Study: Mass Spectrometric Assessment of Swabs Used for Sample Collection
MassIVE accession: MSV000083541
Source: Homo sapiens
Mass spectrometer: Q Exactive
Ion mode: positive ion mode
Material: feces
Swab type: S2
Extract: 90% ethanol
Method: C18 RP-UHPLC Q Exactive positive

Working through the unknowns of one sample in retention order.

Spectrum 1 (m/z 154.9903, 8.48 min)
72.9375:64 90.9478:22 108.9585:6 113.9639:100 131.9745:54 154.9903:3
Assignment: Likely inorganic or metal-containing ion. Confidence 0.80.

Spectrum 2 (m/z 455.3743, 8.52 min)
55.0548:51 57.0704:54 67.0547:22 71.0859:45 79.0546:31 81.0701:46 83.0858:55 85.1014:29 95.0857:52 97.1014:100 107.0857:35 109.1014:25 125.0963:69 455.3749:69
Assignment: Tentative composition C27H51O5+. Class: Glycerolipids. Confidence 0.88.
Peak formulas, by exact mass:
  455.3749 C27H51O5+ precursor
  125.0963 C8H13O+
  109.1014 C8H13+
  107.0857 C8H11+
  97.1014 C7H13+
  95.0857 C7H11+
  85.1014 C6H13+
  83.0858 C6H11+
  81.0701 C6H9+
  79.0546 C6H7+
  71.0859 C5H11+
  67.0547 C5H7+
  57.0704 C4H9+
  55.0548 C4H7+

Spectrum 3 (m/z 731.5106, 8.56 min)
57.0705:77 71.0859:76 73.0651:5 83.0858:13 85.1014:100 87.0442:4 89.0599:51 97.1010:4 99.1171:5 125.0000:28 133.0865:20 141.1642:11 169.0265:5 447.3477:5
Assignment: Tentatively CCCCCCCCCCOCCOCCOCCOCCOP(=O)(O)OCCOCCOCCOCCOCCCCCCCCCC or a related isomer (C36H75O12P, [M+H]+). Confidence 0.64.
Chance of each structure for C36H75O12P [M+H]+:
  CCCCCCCCCCOCCOCCOCCOCCOP(=O)(O)OCCOCCOCCOCCOCCCCCCCCCC, p=0.64
  none of these, p=0.36
Peak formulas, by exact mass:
  169.0265 C4H10O5P+
  141.1642 C10H21+
  133.0865 C6H13O3+
  125.0000 C2H6O4P+
  99.1171 C7H15+
  97.1010 C7H13+
  89.0599 C4H9O2+
  87.0442 C4H7O2+
  85.1014 C6H13+
  83.0858 C6H11+
  73.0651 C4H9O+
  71.0859 C5H11+
  57.0705 C4H9+

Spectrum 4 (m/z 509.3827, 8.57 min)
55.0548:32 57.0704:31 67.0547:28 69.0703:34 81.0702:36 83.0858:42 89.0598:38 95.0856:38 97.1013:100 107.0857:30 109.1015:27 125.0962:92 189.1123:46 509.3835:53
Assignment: Tentative composition C30H53O6+. Confidence 0.59.
Peak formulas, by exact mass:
  509.3835 C30H53O6+ precursor
  189.1123 C9H17O4+
  125.0962 C8H13O+
  109.1015 C8H13+
  107.0857 C8H11+
  97.1013 C7H13+
  95.0856 C7H11+
  83.0858 C6H11+
  81.0702 C6H9+
  69.0703 C5H9+
  67.0547 C5H7+
  57.0704 C4H9+
  55.0548 C4H7+

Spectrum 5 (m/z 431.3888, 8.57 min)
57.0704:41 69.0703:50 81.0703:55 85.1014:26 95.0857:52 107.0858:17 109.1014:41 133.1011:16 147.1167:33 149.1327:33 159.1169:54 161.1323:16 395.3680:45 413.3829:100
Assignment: Ion C29H51O2+, likely [M+H]+ of C29H50O2; structure open. Class: Steroids and steroid derivatives. Confidence 0.94.
Chance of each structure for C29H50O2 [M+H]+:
  Stigmast-4-ene-3,6-diol, CCC(CCC(C)C1CCC2C3CC(O)C4=CC(O)CCC4(C)C3CCC12C)C(C)C, p=0.19
  CCC(CCC(C)C1CCC2C3CC4OC45CC(O)CCC5(C)C3CCC12C)C(C)C, p=0.04
  24-Ethylcholest-14-ene-3,16-diol, CCC(CCC(C)C1C(O)C=C2C3CCC4CC(O)CCC4(C)C3CCC21C)C(C)C, p=0.04
  none of these, p=0.73
Peak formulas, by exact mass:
  395.3680 C29H47+ (2 H2O lost)
  161.1323 C12H17+
  159.1169 C12H15+
  149.1327 C11H17+
  147.1167 C11H15+
  133.1011 C10H13+
  109.1014 C8H13+
  107.0858 C8H11+
  95.0857 C7H11+
  85.1014 C6H13+
  81.0703 C6H9+
  69.0703 C5H9+
  57.0704 C4H9+

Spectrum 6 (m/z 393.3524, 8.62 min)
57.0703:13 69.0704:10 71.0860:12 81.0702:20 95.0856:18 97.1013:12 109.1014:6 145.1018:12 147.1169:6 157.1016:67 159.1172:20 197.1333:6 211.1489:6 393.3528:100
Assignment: Ion C29H45+, likely [M+H-2H2O]+ of C29H48O2; structure open. A better scan would help confirm this. Confidence 0.72.
Peak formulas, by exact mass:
  393.3528 C29H45+ precursor
  211.1489 C16H19+
  197.1333 C15H17+
  159.1172 C12H15+
  157.1016 C12H13+
  147.1169 C11H15+
  145.1018 C11H13+
  109.1014 C8H13+
  97.1013 C7H13+
  95.0856 C7H11+
  81.0702 C6H9+
  71.0860 C5H11+
  69.0704 C5H9+
  57.0703 C4H9+

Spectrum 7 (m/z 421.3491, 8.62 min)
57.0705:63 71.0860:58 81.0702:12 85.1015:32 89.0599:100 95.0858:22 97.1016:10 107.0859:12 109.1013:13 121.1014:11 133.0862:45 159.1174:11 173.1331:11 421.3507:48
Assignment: By mass alone: 173.1331 C13H17+, 159.1174 C12H15+, 133.0862 C6H13O3+, 121.1014 C9H13+, 109.1013 C8H13+, 107.0859 C8H11+, 97.1016 C7H13+, 95.0858 C7H11+, 89.0599 C4H9O2+, 85.1015 C6H13+, 81.0702 C6H9+, 71.0860 C5H11+, 57.0705 C4H9+. Commonly read as 133.0862 (polyethylene glycol unit), 89.0599 (polyethylene glycol unit), though other structures fit.

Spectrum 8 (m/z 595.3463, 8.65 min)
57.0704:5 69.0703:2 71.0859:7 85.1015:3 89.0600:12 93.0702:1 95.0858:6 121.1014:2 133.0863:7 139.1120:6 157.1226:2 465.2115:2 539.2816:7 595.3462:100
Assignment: Candidate ion formulas, none certain: C32H51O10+ (86% of fragment height); C30H52NaO10+ (94% of fragment height). By mass alone: 157.1226 C9H17O2+, 139.1120 C9H15O+, 133.0863 C6H13O3+, 121.1014 C9H13+, 95.0858 C7H11+, 93.0702 C7H9+, 89.0600 C4H9O2+, 85.1015 C6H13+, 71.0859 C5H11+, 69.0703 C5H9+, 57.0704 C4H9+. Commonly read as 133.0863 (polyethylene glycol unit), 89.0600 (polyethylene glycol unit), though other structures fit.

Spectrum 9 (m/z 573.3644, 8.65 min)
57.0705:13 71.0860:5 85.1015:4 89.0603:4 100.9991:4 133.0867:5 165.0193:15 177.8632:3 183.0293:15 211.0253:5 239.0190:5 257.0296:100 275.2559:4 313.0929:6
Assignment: By mass alone: 133.0867 C6H13O3+, 71.0860 C5H11+, 57.0705 C4H9+.

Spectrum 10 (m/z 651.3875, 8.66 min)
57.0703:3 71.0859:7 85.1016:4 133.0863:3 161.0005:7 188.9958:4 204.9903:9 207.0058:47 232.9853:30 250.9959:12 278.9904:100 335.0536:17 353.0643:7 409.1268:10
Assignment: Candidate ion formulas, none certain: C32H60O11P+ (100% of fragment height). By mass alone: 71.0859 C5H11+.

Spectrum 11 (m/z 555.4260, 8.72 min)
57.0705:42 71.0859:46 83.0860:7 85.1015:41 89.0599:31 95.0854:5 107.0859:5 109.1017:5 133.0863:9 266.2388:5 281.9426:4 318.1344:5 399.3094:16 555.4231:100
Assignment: Candidate ion formulas, none certain: C32H59O7+ (78% of fragment height). If right, neutral C32H58O7, [M+H]+. Assuming C32H59O7+: fragment formulas: 399.3094 C23H43O5+, 109.1017 C8H13+, 107.0859 C8H11+, 95.0854 C7H11+, 85.1015 C6H13+, 83.0860 C6H11+, 71.0859 C5H11+, 57.0705 C4H9+.

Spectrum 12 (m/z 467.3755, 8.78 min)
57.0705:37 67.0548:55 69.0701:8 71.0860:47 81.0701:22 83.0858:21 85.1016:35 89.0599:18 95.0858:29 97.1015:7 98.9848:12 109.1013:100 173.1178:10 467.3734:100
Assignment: Tentative composition C28H51O5+. Confidence 0.81.
Peak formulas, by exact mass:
  467.3734 C28H51O5+ precursor
  173.1178 C9H17O3+
  109.1013 C8H13+
  97.1015 C7H13+
  95.0858 C7H11+
  85.1016 C6H13+
  83.0858 C6H11+
  81.0701 C6H9+
  71.0860 C5H11+
  69.0701 C5H9+
  67.0548 C5H7+
  57.0705 C4H9+

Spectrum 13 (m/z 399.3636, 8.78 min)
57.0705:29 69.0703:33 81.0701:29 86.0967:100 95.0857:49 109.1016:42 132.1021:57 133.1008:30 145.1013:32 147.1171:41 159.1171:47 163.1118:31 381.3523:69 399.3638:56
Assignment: By mass alone: 159.1171 C12H15+, 147.1171 C11H15+, 145.1013 C11H13+, 133.1008 C10H13+, 132.1021 C6H14NO2+, 109.1016 C8H13+, 95.0857 C7H11+, 86.0967 C5H12N+, 81.0701 C6H9+, 69.0703 C5H9+, 57.0705 C4H9+. Commonly read as 86.0967 (leucine or isoleucine immonium), though other structures fit.

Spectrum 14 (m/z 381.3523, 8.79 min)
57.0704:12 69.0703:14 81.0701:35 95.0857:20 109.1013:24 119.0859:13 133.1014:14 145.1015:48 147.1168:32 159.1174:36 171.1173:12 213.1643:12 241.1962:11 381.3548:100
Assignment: Candidate ion formulas, none certain: C28H45+ (93% of fragment height). Assuming C28H45+: assigned ions: 241.1962 C18H25+, 213.1643 C16H21+, 171.1173 C13H15+, 159.1174 C12H15+, 147.1168 C11H15+, 145.1015 C11H13+, 133.1014 C10H13+, 119.0859 C9H11+, 109.1013 C8H13+, 95.0857 C7H11+, 81.0701 C6H9+, 69.0703 C5H9+, 57.0704 C4H9+.

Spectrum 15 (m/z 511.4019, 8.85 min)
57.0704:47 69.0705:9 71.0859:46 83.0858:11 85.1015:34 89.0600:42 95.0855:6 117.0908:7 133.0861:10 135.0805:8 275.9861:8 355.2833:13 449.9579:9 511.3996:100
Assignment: Tentative composition C30H55O6+. A better scan would help confirm this. Confidence 0.50.
Peak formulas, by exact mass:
  511.3996 C30H55O6+ precursor
  355.2833 C21H39O4+
  135.0805 C9H11O+
  117.0908 C6H13O2+
  95.0855 C7H11+
  85.1015 C6H13+
  83.0858 C6H11+
  71.0859 C5H11+
  69.0705 C5H9+
  57.0704 C4H9+

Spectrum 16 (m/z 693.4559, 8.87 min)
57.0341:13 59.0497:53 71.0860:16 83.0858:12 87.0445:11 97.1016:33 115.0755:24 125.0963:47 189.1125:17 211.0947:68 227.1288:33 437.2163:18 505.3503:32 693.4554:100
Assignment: Tentative composition C37H66NaO10+.
Peak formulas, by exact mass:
  693.4554 C37H66NaO10+ precursor
  505.3503 C28H50NaO6+
  437.2163 C21H34NaO8+
  227.1288 C12H19O4+
  211.0947 C9H16NaO4+
  189.1125 C9H17O4+
  125.0963 C8H13O+
  115.0755 C6H11O2+
  97.1016 C7H13+
  87.0445 C4H7O2+
  83.0858 C6H11+
  71.0860 C5H11+
  59.0497 C3H7O+
  57.0341 C3H5O+

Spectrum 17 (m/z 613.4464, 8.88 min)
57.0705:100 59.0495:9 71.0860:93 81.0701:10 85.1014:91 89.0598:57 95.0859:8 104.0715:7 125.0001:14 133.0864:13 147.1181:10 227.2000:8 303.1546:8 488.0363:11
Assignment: By mass alone: 133.0864 C6H13O3+, 104.0715 C4H10NO2+, 95.0859 C7H11+, 89.0598 C4H9O2+, 85.1014 C6H13+, 81.0701 C6H9+, 71.0860 C5H11+, 59.0495 C3H7O+, 57.0705 C4H9+. Commonly read as 89.0598 (polyethylene glycol unit), though other structures fit.

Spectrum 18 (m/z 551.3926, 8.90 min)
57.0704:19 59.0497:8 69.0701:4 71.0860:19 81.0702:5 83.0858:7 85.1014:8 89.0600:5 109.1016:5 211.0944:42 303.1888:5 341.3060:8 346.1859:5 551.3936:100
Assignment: Tentative composition C30H56NaO7+.
Peak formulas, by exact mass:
  551.3936 C30H56NaO7+ precursor
  341.3060 C21H41O3+
  211.0944 C9H16NaO4+
  109.1016 C8H13+
  85.1014 C6H13+
  83.0858 C6H11+
  81.0702 C6H9+
  71.0860 C5H11+
  69.0701 C5H9+
  59.0497 C3H7O+
  57.0704 C4H9+

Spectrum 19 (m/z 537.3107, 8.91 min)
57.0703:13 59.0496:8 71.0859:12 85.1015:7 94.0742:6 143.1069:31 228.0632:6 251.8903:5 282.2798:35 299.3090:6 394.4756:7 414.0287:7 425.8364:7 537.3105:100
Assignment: Tentative composition C31H47NaO4P+. Another ion of the same compound would help confirm this.

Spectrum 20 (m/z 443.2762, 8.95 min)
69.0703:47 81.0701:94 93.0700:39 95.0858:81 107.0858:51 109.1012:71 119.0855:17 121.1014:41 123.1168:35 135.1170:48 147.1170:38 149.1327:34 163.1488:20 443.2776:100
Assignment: Ion C25H40NaO5+, likely [M+Na]+ of C25H40O5; structure open. Confidence 0.84.
Peak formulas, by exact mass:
  443.2776 C25H40NaO5+ precursor
  163.1488 C12H19+
  149.1327 C11H17+
  147.1170 C11H15+
  135.1170 C10H15+
  123.1168 C9H15+
  121.1014 C9H13+
  119.0855 C9H11+
  109.1012 C8H13+
  107.0858 C8H11+
  95.0858 C7H11+
  93.0700 C7H9+
  81.0701 C6H9+
  69.0703 C5H9+

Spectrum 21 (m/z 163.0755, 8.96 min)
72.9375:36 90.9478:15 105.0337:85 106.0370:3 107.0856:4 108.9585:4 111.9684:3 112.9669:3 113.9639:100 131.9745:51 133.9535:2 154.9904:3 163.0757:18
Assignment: Composition C10H11O2+; not identified further. Some main peaks are unassigned, so the spectrum may be mixed.

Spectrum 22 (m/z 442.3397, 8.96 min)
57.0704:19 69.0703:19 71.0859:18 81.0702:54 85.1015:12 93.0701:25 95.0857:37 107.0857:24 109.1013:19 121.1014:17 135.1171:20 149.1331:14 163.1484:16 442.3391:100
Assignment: By mass alone: 163.1484 C12H19+, 149.1331 C11H17+, 135.1171 C10H15+, 121.1014 C9H13+, 109.1013 C8H13+, 107.0857 C8H11+, 95.0857 C7H11+, 93.0701 C7H9+, 85.1015 C6H13+, 81.0702 C6H9+, 71.0859 C5H11+, 69.0703 C5H9+, 57.0704 C4H9+.

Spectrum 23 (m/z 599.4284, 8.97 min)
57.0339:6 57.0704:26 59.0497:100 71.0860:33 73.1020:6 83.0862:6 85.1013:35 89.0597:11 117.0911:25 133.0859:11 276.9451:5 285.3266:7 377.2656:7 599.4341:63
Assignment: By mass alone: 117.0911 C6H13O2+, 89.0597 C4H9O2+, 85.1013 C6H13+, 83.0862 C6H11+, 73.1020 C5H13+, 71.0860 C5H11+, 59.0497 C3H7O+, 57.0704 C4H9+, 57.0339 C3H5O+.

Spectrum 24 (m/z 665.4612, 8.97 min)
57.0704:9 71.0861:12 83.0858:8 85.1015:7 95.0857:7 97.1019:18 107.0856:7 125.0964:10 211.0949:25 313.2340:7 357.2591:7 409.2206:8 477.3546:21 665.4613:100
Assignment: Tentative composition C36H66NaO9+.
Peak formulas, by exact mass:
  665.4613 C36H66NaO9+ precursor
  477.3546 C27H50NaO5+
  409.2206 C20H34NaO7+
  357.2591 C27H33+
  313.2340 C16H34NaO4+
  211.0949 C9H16NaO4+
  125.0964 C8H13O+
  107.0856 C8H11+
  97.1019 C7H13+
  95.0857 C7H11+
  85.1015 C6H13+
  83.0858 C6H11+
  71.0861 C5H11+
  57.0704 C4H9+

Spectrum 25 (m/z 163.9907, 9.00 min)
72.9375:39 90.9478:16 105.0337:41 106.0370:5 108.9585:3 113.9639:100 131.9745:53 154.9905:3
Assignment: Likely inorganic or metal-containing ion. Confidence 0.80.

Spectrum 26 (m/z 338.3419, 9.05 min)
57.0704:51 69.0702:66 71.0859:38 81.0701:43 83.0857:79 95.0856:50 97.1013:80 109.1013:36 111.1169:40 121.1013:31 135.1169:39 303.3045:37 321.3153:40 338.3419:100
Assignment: Ion C22H44NO+, likely [M+H]+ of C22H43NO; structure open. Class: Fatty Acyls. Confidence 0.96.
Peak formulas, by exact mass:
  338.3419 C22H44NO+ precursor
  321.3153 C22H41O+ (NH3 lost)
  303.3045 C22H39+ (H2O + NH3 lost)
  135.1169 C10H15+
  121.1013 C9H13+
  111.1169 C8H15+
  109.1013 C8H13+
  97.1013 C7H13+
  95.0856 C7H11+
  83.0857 C6H11+
  81.0701 C6H9+
  71.0859 C5H11+
  69.0702 C5H9+
  57.0704 C4H9+

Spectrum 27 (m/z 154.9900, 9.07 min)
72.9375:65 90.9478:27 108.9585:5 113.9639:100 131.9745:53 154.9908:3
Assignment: Likely inorganic or metal-containing ion. Confidence 0.80.

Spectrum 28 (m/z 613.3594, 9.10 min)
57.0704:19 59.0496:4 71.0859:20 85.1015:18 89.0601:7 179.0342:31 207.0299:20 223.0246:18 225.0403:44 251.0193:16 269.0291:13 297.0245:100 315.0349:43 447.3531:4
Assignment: Candidate ion formulas, none certain: C32H53O11+ (90% of fragment height). By mass alone: 89.0601 C4H9O2+, 85.1015 C6H13+, 71.0859 C5H11+, 57.0704 C4H9+.

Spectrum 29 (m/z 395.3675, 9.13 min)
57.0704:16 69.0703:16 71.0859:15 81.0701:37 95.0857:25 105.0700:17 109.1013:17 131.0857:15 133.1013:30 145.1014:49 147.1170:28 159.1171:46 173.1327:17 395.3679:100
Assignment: Ion C29H47+, likely [M+H-2H2O]+ of C29H50O2; structure open. Class: Steroids and steroid derivatives. Confidence 0.86.
Peak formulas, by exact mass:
  395.3679 C29H47+ precursor
  173.1327 C13H17+
  159.1171 C12H15+
  147.1170 C11H15+
  145.1014 C11H13+
  133.1013 C10H13+
  131.0857 C10H11+
  109.1013 C8H13+
  105.0700 C8H9+
  95.0857 C7H11+
  81.0701 C6H9+
  71.0859 C5H11+
  69.0703 C5H9+
  57.0704 C4H9+
